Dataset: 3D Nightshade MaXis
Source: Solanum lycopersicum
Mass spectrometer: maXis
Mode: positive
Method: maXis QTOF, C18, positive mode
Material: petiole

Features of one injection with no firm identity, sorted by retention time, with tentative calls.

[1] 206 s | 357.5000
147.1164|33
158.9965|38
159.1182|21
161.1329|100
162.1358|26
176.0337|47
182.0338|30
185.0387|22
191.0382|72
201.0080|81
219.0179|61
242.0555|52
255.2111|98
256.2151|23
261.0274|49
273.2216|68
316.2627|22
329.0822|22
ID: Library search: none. Formula: undetermined.

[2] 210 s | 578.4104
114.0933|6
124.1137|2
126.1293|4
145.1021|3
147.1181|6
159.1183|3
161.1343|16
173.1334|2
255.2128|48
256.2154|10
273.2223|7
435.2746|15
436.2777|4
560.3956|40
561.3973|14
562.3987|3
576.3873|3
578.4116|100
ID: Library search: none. Formula: undetermined. Small ions: 161.1343 C12H17+, 159.1183 C12H15+, 147.1181 C11H15+, 145.1021 C11H13+, 126.1293 C8H16N+, 114.0933 C6H12NO+.

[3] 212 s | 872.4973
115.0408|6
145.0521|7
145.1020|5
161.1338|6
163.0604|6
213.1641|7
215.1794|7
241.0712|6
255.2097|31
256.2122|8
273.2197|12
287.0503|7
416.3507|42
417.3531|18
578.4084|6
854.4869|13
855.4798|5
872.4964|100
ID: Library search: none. Formula: undetermined. Losses from the precursor: NH3 to 855.4798. Small ions: 161.1338 C12H17+, 145.1020 C11H13+.

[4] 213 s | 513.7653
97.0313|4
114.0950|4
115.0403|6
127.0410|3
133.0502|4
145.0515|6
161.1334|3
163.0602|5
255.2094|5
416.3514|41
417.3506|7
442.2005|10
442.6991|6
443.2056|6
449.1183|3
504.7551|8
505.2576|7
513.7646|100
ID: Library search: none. Formula: undetermined. Small ions: 161.1334 C12H17+, 115.0403 C5H7O3+.

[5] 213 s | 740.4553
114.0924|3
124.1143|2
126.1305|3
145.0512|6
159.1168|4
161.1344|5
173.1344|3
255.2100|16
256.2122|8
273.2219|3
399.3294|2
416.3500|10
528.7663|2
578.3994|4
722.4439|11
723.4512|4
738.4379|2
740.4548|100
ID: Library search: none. Formula: undetermined. Losses from the precursor: C12H20O10 to 416.3500. Small ions: 173.1344 C13H17+, 161.1344 C12H17+.

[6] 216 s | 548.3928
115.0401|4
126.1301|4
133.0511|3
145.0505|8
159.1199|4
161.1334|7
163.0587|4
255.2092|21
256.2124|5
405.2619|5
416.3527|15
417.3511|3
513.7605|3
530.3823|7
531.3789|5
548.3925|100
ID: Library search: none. Formula: undetermined. Losses from the precursor: C5H8O4 to 416.3527. Small ions: 161.1334 C12H17+, 115.0401 C5H7O3+.

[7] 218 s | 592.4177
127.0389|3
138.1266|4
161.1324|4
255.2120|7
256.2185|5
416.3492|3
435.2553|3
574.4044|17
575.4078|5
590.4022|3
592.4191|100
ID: Best ion formula, uncertain: C34H58NO7+. A better scan would help confirm this.

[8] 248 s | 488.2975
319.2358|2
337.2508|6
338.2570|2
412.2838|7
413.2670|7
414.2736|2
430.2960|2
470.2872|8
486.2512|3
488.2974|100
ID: Tentatively glycocholic acid, CC(CCC(=O)NCC(=O)O)C1CCC2C3C(O)CC4CC(O)CCC4(C)C3CC(O)C12C (C26H43NO6, [M+Na]+). (p = 0.60).
Structure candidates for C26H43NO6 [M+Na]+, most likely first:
glycocholic acid, CC(CCC(=O)NCC(=O)O)C1CCC2C3C(O)CC4CC(O)CCC4(C)C3CC(O)C12C 0.60
CC(CCC(=O)NCC(=O)O)C1CCC2C3(O)CCC4CC(O)CCC4(C)C3CC(O)C12C 0.04
none of these 0.36
Annotated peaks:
337.2508 = C22H34NaO+
413.2670 = C24H38NaO4+ (loss of C2H5NO2)
470.2872 = C26H41NNaO5+ (loss of H2O)
488.2974 = C26H43NNaO6+ (precursor)
